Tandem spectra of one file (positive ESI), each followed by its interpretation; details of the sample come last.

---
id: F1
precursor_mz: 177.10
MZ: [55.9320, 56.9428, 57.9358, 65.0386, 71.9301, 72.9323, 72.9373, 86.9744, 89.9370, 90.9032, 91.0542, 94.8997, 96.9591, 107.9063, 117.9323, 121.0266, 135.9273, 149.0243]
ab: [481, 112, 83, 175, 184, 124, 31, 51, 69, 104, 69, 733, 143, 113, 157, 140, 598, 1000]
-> Reads as inorganic or metal-containing ion. This scan alone may not settle the call. Confidence 0.78. Observed at 11.6 min.

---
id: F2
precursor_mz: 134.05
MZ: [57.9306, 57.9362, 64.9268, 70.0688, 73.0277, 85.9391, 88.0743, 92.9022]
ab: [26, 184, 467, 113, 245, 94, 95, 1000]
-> Reads as inorganic or metal-containing ion. This scan alone may not settle the call. Confidence 0.78. Observed at 11.7 min.

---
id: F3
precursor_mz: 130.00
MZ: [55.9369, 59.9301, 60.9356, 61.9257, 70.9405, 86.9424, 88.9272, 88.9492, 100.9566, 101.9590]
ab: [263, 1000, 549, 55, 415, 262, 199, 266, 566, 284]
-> Reads as inorganic or metal-containing ion. Confidence 0.80. Observed at 11.6 min.

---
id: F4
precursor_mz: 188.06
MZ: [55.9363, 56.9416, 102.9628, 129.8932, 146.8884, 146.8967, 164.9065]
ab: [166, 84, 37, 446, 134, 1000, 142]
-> Reads as inorganic or metal-containing ion. Confidence 0.80. Observed at 11.7 min.

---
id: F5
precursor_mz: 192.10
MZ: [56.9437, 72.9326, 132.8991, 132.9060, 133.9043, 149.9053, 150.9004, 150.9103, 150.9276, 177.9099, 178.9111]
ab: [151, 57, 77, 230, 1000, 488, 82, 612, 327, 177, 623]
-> Reads as inorganic or metal-containing ion. This scan alone may not settle the call. Confidence 0.78. Observed at 11.7 min.

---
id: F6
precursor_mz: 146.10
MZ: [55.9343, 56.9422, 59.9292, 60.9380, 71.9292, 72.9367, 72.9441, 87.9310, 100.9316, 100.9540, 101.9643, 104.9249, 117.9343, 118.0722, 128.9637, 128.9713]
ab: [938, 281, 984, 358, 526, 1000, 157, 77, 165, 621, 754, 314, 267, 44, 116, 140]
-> Reads as inorganic or metal-containing ion. Confidence 0.80. Observed at 11.6 min.

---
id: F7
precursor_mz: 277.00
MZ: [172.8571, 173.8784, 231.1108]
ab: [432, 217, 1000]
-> Reads as inorganic or metal-containing ion. This scan alone may not settle the call. Confidence 0.78. Observed at 11.7 min.

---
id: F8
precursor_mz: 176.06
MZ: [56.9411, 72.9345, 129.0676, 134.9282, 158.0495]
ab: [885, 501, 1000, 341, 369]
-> Reads as inorganic or metal-containing ion. This scan alone may not settle the call. Confidence 0.78. Observed at 11.7 min.

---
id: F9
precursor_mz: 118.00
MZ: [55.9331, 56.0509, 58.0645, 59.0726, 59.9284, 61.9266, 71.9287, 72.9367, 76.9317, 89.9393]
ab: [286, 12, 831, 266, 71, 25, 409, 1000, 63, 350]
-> Reads as inorganic or metal-containing ion. Confidence 0.80. Observed at 11.6 min.

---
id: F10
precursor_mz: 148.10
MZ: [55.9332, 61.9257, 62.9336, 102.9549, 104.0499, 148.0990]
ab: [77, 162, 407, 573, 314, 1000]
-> Reads as inorganic or metal-containing ion. This scan alone may not settle the call. Confidence 0.78. Observed at 11.7 min.

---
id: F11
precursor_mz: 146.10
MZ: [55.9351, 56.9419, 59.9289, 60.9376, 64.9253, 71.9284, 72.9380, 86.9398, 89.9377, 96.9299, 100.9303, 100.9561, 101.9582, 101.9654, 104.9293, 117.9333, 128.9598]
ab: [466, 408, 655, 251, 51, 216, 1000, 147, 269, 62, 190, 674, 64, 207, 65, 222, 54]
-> Reads as inorganic or metal-containing ion. Confidence 0.80. Observed at 11.7 min.

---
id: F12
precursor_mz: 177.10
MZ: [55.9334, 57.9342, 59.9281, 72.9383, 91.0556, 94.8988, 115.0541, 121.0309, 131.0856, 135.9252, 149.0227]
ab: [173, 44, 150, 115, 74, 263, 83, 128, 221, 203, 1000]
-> Reads as inorganic or metal-containing ion. This scan alone may not settle the call. Confidence 0.78. Observed at 11.7 min.

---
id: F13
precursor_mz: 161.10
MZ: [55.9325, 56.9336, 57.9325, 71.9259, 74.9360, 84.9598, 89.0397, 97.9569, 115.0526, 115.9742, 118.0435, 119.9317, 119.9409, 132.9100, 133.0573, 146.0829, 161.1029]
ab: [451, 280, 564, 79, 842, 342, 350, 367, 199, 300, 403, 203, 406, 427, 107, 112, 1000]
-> Reads as inorganic or metal-containing ion. This scan alone may not settle the call. Confidence 0.78. Observed at 11.7 min.

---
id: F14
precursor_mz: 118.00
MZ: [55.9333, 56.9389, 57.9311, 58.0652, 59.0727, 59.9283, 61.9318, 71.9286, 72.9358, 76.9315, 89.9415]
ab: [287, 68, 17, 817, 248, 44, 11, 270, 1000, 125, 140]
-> Reads as inorganic or metal-containing ion. Confidence 0.80. Observed at 11.7 min.

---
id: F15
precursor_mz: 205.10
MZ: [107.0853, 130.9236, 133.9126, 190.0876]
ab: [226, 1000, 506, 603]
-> Reads as inorganic or metal-containing ion. This scan alone may not settle the call. Confidence 0.78. Observed at 11.6 min.

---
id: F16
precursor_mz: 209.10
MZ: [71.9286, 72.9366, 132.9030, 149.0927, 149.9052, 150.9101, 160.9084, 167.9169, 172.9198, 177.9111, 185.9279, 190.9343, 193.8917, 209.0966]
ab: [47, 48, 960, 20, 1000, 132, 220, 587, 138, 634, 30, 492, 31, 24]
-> Reads as inorganic or metal-containing ion. Confidence 0.80. Observed at 11.6 min.

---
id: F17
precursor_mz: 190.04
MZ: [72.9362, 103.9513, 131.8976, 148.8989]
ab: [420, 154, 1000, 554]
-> Reads as inorganic or metal-containing ion. This scan alone may not settle the call. Confidence 0.78. Observed at 11.7 min.

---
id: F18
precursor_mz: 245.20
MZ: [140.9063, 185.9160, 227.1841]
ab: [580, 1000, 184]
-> Reads as inorganic or metal-containing ion. This scan alone may not settle the call. Confidence 0.78. Observed at 11.6 min.

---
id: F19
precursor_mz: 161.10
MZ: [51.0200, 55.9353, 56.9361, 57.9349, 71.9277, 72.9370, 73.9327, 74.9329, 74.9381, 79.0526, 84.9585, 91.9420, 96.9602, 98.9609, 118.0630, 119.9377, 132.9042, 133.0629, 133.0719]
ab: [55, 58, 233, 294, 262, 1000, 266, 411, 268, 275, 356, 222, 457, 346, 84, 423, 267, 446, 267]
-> Reads as inorganic or metal-containing ion. This scan alone may not settle the call. Confidence 0.78. Observed at 11.6 min.

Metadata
Mass spectrometer: ABI Sciex 5600 TripleTOF
Run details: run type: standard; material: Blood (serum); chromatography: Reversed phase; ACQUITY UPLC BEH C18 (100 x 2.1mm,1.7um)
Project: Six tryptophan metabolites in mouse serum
